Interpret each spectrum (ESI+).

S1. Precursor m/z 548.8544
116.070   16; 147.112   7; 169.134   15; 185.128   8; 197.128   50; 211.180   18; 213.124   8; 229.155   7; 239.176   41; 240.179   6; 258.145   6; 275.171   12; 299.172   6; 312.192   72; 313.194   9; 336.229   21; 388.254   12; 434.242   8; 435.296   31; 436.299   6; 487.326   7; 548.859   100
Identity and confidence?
By mass alone: 116.070 C5H10NO2+. No confident formula. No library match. It comes off at 358 s.

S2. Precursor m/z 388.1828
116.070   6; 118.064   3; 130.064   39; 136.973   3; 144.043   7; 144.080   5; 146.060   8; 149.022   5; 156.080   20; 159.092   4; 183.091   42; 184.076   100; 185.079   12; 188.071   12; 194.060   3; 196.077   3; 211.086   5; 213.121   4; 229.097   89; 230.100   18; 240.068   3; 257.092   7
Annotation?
Formula candidates: C20H26N3O5+ (score 0.81, explains 98%). The first would be C20H25N3O5 as [M+H]+. Assuming C20H26N3O5+: main product ions: 229.097 C13H13N2O2+, 213.121 C10H17N2O3+, 211.086 C13H11N2O+, 188.071 C11H10NO2+, 184.076 C12H10NO+, 183.091 C12H11N2+, 156.080 C11H10N+, 149.022 C8H5O3+, 146.060 C9H8NO+, 144.080 C10H10N+, 144.043 C9H6NO+, 130.064 C9H8N+, 116.070 C5H10NO2+. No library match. It comes off at 359 s.

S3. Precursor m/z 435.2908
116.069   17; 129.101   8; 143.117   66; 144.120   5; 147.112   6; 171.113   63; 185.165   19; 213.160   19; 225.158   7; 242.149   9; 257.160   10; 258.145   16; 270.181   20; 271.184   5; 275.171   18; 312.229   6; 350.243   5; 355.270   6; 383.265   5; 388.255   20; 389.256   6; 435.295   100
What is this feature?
By mass alone: 116.069 C5H10NO2+. No confident formula. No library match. It comes off at 353 s.

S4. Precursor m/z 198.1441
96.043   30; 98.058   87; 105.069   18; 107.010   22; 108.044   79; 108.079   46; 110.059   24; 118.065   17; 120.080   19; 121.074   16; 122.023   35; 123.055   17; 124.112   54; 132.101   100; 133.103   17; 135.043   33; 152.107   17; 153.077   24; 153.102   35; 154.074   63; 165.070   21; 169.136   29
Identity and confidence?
No confident formula. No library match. It comes off at 341 s.

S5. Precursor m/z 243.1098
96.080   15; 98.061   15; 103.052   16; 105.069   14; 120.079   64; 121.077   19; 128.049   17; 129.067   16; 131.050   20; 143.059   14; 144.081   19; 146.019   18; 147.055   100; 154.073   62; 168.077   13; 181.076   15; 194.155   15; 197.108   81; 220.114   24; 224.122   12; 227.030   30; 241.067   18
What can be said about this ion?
Mass differences fit C2H5NO2 to 168.077. By mass alone: 98.061 C5H8NO+. Formula candidates: C14H15N2O2+ (score 0.25, explains 78%). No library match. It comes off at 360 s.

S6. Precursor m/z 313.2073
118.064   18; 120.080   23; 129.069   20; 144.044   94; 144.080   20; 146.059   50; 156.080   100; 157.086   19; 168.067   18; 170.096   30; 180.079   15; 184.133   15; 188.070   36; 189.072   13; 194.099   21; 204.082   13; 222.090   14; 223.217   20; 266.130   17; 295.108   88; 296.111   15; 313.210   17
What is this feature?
No confident formula. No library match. It comes off at 356 s.

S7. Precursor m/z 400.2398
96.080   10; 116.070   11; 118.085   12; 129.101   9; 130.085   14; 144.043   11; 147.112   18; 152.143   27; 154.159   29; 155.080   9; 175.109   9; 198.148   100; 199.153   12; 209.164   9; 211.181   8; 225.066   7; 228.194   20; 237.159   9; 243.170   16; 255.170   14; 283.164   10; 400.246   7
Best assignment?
By mass alone: 154.159 C10H20N+, 118.085 C5H12NO2+, 116.070 C5H10NO2+. Formula candidates: C19H34N3O6+ (score 0.38, explains 96%). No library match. It comes off at 359 s.

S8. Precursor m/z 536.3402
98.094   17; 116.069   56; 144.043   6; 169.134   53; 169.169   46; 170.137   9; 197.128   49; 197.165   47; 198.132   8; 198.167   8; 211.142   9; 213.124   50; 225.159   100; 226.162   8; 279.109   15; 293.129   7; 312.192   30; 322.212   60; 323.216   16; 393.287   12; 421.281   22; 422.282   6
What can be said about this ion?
Ion C27H46N5O6+, likely [M+H]+ of C27H45N5O6; structure open. It comes off at 354 s.
Fragment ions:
m/z 98.094 C6H12N+
m/z 116.069 C5H10NO2+
m/z 144.043 C9H6NO+
m/z 169.134 C9H17N2O+
m/z 169.169 C10H21N2+
m/z 197.128 C10H17N2O2+
m/z 197.165 C11H21N2O+
m/z 211.142 C11H19N2O2+
m/z 213.124 C10H17N2O3+
m/z 225.159 C12H21N2O2+
m/z 322.212 C17H28N3O3+
m/z 421.281 C22H37N4O4+ (loss of C5H9NO2)

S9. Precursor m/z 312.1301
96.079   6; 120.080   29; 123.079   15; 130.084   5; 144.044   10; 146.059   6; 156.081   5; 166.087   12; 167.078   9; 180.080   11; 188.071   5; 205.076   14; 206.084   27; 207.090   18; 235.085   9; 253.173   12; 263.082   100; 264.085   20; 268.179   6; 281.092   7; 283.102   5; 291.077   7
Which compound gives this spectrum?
Best ion formula, uncertain: C17H18N3O3+. This scan alone may not settle the call. It comes off at 361 s.
Fragment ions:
m/z 96.079 C6H10N+
m/z 123.079 C8H11O+ (loss of C9H7N3O2)
m/z 130.084 C6H12NO2+ (loss of C11H6N2O)
m/z 144.044 C9H6NO+ (loss of C8H12N2O2)
m/z 146.059 C9H8NO+ (loss of C8H10N2O2)
m/z 156.081 C11H10N+ (loss of C6H8N2O3)
m/z 166.087 C9H12NO2+ (loss of C8H6N2O)
m/z 180.080 C13H10N+ (loss of C4H8N2O3)
m/z 188.071 C11H10NO2+ (loss of C6H8N2O)
m/z 205.076 C14H9N2+ (loss of C3H9NO3)
m/z 207.090 C14H11N2+ (loss of C3H7NO3)
m/z 235.085 C15H11N2O+ (loss of C2H7NO2)
m/z 263.082 C16H11N2O2+ (loss of CH7NO)
m/z 281.092 C16H13N2O3+ (loss of CH5N)

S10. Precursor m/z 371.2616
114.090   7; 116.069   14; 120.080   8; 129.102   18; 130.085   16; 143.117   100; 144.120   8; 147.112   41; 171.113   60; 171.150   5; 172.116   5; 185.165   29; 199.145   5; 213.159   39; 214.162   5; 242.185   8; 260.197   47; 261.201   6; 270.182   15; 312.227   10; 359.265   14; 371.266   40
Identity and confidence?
By mass alone: 116.069 C5H10NO2+. Formula candidates: C18H35N4O4+ (score 0.18, explains 94%). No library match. It comes off at 349 s.

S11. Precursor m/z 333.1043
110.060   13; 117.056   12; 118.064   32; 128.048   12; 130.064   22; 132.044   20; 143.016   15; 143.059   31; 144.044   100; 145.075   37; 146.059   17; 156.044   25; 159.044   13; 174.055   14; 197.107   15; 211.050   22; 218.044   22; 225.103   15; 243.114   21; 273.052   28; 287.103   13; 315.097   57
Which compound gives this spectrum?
Likely calcium adduct ion: CaC10H21N4O6+. It comes off at 362 s.

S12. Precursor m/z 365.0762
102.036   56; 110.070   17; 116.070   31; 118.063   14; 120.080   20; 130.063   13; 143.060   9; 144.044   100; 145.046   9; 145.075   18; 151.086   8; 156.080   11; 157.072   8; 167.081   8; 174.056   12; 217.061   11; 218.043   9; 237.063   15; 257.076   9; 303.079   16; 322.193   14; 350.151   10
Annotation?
By mass alone: 116.070 C5H10NO2+. No confident formula. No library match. It comes off at 343 s.

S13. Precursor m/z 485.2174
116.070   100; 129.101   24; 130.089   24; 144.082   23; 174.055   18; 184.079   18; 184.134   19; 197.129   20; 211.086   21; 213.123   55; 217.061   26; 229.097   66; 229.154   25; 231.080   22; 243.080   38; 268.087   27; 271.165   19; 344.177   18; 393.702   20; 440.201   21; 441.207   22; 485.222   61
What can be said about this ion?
By mass alone: 116.070 C5H10NO2+. No confident formula. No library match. It comes off at 360 s.

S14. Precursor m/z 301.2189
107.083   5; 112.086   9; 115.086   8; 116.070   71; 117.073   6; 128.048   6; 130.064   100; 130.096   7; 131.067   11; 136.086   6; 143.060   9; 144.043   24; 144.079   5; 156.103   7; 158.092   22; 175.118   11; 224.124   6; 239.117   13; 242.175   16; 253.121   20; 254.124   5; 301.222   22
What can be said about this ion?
Best ion formula, uncertain: C14H29N4O3+. This scan alone may not settle the call. It comes off at 341 s.
Fragment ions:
m/z 112.086 C5H10N3+ (loss of C9H19NO3)
m/z 115.086 C5H11N2O+ (loss of C9H18N2O2)
m/z 116.070 C5H10NO2+ (loss of C9H19N3O)
m/z 128.048 C9H6N+ (loss of C5H23N3O3)
m/z 130.064 C9H8N+ (loss of C5H21N3O3)
m/z 130.096 C5H12N3O+ (loss of C9H17NO2)
m/z 136.086 C7H10N3+ (loss of C7H19NO3)
m/z 143.060 C9H7N2+ (loss of C5H22N2O3)
m/z 144.043 C9H6NO+ (loss of C5H23N3O2)
m/z 144.079 C10H10N+ (loss of C4H19N3O3)
m/z 158.092 C6H12N3O2+ (loss of C8H17NO)
m/z 175.118 C6H15N4O2+ (loss of C8H14O)
m/z 242.175 C13H24NO3+ (loss of CH5N3)
m/z 301.222 C14H29N4O3+ (precursor)

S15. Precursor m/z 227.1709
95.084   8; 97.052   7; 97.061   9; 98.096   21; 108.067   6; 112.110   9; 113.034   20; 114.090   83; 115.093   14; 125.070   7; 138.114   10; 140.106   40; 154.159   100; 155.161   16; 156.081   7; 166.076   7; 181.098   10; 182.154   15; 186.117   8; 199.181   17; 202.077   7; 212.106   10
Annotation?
The ion at 114.090 would be the monomer if this is a proton-bound dimer. By mass alone: 154.159 C10H20N+, 112.110 C7H14N+. No confident formula. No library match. It comes off at 347 s.

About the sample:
Organism: Photorhabdus or Xenorhabdus
Instrument: impact
Preparation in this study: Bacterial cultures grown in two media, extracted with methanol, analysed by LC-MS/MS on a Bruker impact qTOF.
Extract: methanol
Material: bacterial culture extract
Method: Bruker impact qTOF LC-MS/MS
Dataset: PhotoXeno Thai screen
